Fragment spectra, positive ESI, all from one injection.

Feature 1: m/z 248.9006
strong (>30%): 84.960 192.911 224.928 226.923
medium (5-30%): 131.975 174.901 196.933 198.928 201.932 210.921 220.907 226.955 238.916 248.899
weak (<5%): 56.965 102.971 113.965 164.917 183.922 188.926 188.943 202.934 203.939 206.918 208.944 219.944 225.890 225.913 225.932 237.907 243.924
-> Likely inorganic or metal-containing ion. Estimated probability 0.80. It comes off at 65 s.

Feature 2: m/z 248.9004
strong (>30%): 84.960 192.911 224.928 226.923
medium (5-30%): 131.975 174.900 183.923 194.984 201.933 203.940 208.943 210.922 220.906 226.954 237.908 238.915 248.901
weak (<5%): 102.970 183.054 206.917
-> Likely inorganic or metal-containing ion. Estimated probability 0.80. It comes off at 97 s.

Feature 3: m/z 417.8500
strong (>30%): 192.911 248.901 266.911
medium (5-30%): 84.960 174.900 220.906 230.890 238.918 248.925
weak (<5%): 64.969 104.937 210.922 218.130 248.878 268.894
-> Likely inorganic or metal-containing ion. Estimated probability 0.80. It comes off at 65 s.

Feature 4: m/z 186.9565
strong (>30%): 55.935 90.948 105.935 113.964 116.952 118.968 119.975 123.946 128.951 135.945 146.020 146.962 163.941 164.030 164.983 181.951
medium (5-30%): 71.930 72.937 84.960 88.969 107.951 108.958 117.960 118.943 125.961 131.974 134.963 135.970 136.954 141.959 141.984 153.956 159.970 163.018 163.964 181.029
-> Likely inorganic or metal-containing ion. Estimated probability 0.80. It comes off at 68 s.

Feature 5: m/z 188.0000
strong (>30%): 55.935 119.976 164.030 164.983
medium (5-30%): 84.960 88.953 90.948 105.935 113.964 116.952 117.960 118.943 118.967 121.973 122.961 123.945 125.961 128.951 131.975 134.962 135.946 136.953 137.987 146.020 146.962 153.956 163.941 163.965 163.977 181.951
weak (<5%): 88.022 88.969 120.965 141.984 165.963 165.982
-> Likely inorganic or metal-containing ion. Estimated probability 0.80. It comes off at 67 s.

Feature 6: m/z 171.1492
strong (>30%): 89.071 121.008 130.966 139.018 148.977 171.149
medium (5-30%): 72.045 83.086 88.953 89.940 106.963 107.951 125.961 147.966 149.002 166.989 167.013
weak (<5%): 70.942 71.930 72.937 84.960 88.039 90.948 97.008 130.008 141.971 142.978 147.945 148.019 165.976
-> Unknown. It comes off at 96 s.

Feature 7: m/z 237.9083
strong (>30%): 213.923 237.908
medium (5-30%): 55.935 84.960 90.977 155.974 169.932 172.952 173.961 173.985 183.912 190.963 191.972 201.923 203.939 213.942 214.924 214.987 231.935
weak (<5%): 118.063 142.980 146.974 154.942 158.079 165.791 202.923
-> Likely inorganic or metal-containing ion. Estimated probability 0.80. It comes off at 100 s.

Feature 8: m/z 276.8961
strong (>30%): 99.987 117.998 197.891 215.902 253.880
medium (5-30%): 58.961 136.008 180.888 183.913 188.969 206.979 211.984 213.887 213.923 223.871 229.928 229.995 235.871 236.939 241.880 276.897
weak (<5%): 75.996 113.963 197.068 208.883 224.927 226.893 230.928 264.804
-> Likely inorganic or metal-containing ion. Estimated probability 0.80. It comes off at 96 s.

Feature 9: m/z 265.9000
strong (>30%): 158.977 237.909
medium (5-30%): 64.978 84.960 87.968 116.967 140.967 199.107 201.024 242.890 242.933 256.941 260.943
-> Likely inorganic or metal-containing ion. Estimated probability 0.80. It comes off at 65 s.

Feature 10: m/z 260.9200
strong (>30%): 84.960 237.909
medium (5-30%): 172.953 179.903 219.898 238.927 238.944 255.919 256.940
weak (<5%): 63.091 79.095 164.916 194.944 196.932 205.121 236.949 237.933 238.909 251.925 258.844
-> Likely inorganic or metal-containing ion. Estimated probability 0.80. It comes off at 85 s.

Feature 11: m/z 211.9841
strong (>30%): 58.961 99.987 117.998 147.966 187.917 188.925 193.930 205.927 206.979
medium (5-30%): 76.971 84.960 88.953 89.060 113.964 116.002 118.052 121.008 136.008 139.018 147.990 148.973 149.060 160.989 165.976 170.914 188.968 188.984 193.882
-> Likely inorganic or metal-containing ion. Estimated probability 0.80. It comes off at 95 s.

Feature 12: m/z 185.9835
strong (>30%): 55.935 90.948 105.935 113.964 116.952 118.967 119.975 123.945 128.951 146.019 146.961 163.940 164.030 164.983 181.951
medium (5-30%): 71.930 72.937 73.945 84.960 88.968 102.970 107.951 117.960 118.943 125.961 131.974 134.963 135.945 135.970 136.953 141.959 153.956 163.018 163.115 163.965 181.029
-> Likely inorganic or metal-containing ion. Estimated probability 0.80. It comes off at 73 s.

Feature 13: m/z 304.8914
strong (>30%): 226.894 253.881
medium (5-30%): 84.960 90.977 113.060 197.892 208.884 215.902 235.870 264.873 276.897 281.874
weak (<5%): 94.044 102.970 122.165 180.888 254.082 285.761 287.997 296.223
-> Likely inorganic or metal-containing ion. Estimated probability 0.80. It comes off at 102 s.

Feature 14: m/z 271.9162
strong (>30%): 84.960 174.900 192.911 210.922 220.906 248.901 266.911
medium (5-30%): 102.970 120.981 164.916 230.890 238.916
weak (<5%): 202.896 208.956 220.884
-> Likely inorganic or metal-containing ion. Estimated probability 0.80. It comes off at 92 s.

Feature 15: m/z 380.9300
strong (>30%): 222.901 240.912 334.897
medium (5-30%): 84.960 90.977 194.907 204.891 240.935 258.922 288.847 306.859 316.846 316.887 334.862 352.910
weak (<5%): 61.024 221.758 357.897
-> Likely inorganic or metal-containing ion. Estimated probability 0.80. It comes off at 65 s.

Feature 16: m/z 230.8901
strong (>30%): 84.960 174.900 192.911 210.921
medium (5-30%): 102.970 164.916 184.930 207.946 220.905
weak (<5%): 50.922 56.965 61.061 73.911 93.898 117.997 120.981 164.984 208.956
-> Likely inorganic or metal-containing ion. Estimated probability 0.80. It comes off at 99 s.

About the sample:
Mass spectrometer: Q-Exactive plus
Study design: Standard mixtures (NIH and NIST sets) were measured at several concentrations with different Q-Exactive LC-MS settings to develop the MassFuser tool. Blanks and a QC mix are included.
Run type: blank
Data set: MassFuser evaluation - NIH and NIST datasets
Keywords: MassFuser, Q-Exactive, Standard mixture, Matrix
